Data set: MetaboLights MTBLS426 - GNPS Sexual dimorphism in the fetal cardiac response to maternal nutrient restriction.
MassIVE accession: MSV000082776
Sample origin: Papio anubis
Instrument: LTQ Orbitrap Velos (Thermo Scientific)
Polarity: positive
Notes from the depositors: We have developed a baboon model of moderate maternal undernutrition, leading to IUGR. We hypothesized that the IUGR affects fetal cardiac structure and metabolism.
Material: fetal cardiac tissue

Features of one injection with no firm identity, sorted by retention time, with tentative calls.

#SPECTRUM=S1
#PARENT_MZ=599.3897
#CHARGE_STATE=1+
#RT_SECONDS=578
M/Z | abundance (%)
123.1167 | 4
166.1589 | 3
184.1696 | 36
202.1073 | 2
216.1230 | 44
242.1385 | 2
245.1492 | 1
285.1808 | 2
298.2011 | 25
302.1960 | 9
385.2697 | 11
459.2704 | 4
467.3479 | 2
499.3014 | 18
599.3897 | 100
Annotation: Tentative formulas, best first: C31H55N2O9+ (score 0.16, explains 100%). Small ions: 166.1589 C11H20N+, 123.1167 C9H15+.

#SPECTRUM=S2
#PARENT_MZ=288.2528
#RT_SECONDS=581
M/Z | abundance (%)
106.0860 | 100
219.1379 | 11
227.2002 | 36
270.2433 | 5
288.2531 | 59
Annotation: [M+H]+ of C16H33NO3; probably Lauryl diethanolamide, CCCCCCCCCCCC(=O)N(CCO)CCO or a near isomer. Likely class: Fatty Acyls.
Candidates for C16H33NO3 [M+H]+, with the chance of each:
  Lauryl diethanolamide, CCCCCCCCCCCC(=O)N(CCO)CCO: 0.45
  not listed: 0.55
Annotated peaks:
  m/z 106.0860 C4H12NO2+
  m/z 227.2002 C14H27O2+ loss of C2H7NO
  m/z 270.2433 C16H32NO2+ loss of H2O
  m/z 288.2531 C16H34NO3+ precursor

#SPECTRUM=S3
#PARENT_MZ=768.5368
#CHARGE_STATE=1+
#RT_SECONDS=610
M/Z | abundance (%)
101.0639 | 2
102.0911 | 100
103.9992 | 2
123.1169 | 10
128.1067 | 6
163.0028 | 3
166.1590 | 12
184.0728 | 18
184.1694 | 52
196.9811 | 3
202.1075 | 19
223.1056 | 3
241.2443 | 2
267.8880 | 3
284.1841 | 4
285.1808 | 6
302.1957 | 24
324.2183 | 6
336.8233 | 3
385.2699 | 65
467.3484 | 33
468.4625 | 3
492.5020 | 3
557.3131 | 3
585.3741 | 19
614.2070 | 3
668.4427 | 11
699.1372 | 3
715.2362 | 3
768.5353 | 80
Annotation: Small ions: 166.1590 C11H20N+, 123.1169 C9H15+.

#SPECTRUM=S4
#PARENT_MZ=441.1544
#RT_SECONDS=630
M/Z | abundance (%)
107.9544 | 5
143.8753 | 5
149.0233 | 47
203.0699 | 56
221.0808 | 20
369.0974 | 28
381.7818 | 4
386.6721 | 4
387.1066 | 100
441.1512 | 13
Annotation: Best ion formula, uncertain: C24H25O8+.
Annotated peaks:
  m/z 149.0233 C8H5O3+
  m/z 203.0699 C12H11O3+
  m/z 221.0808 C12H13O4+
  m/z 369.0974 C20H17O7+ loss of C4H8O
  m/z 387.1066 C20H19O8+ loss of C4H6
  m/z 441.1512 C24H25O8+ precursor

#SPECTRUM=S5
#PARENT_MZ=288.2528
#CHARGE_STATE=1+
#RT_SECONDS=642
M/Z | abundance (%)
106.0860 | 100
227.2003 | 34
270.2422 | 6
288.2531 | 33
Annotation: [M+H]+ of C16H33NO3; probably Lauryl diethanolamide, CCCCCCCCCCCC(=O)N(CCO)CCO or a near isomer. Likely class: Fatty Acyls.
Candidates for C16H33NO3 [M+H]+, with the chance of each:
  Lauryl diethanolamide, CCCCCCCCCCCC(=O)N(CCO)CCO: 0.45
  not listed: 0.55
Annotated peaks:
  m/z 106.0860 C4H12NO2+
  m/z 227.2003 C14H27O2+ loss of C2H7NO
  m/z 270.2422 C16H32NO2+ loss of H2O
  m/z 288.2531 C16H34NO3+ precursor

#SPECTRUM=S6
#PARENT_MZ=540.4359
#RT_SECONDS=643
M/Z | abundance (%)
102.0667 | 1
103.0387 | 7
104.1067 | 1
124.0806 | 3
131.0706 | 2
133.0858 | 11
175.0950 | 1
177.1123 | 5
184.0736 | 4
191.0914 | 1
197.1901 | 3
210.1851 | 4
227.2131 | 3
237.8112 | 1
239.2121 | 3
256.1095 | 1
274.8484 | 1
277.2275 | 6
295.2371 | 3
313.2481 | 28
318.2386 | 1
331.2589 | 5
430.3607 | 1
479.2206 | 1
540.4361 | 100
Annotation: Tentative formulas, best first: C30H58N3O5+ (score 0.24, explains 89%). Small ions: 133.0858 C6H13O3+, 131.0706 C6H11O3+, 103.0387 C4H7O3+.

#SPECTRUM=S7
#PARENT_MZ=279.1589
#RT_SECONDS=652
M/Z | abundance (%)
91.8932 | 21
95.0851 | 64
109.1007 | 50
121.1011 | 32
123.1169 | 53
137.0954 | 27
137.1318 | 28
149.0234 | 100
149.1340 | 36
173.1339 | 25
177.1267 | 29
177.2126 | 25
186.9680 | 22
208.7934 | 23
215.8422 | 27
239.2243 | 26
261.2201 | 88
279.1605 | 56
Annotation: Ion C16H23O4+, likely [M+H]+ of C16H22O4; structure open. Likely class: Benzene and substituted derivatives.
Candidates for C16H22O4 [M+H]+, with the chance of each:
  Dibutyl phthalate, CCCCOC(=O)c1ccccc1C(=O)OCCCC: 0.30
  Diisobutyl phthalate, CC(C)COC(=O)c1ccccc1C(=O)OCC(C)C: 0.10
  MEHP, CCCCC(CC)COC(=O)c1ccccc1C(=O)O: 0.04
  not listed: 0.56
Annotated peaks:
  m/z 95.0851 C7H11+
  m/z 109.1007 C8H13+
  m/z 121.1011 C9H13+
  m/z 123.1169 C9H15+
  m/z 137.0954 C9H13O+
  m/z 137.1318 C10H17+
  m/z 149.0234 C8H5O3+
  m/z 177.1267 C12H17O+
  m/z 279.1605 C16H23O4+ precursor

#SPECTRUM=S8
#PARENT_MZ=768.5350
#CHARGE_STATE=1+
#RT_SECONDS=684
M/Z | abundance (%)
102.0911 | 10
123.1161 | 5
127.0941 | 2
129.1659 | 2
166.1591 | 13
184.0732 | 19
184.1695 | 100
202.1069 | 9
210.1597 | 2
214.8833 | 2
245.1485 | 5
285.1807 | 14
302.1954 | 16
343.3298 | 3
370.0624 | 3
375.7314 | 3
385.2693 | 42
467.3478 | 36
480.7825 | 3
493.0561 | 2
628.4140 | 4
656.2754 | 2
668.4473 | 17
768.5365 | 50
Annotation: Small ions: 166.1591 C11H20N+, 123.1161 C9H15+.
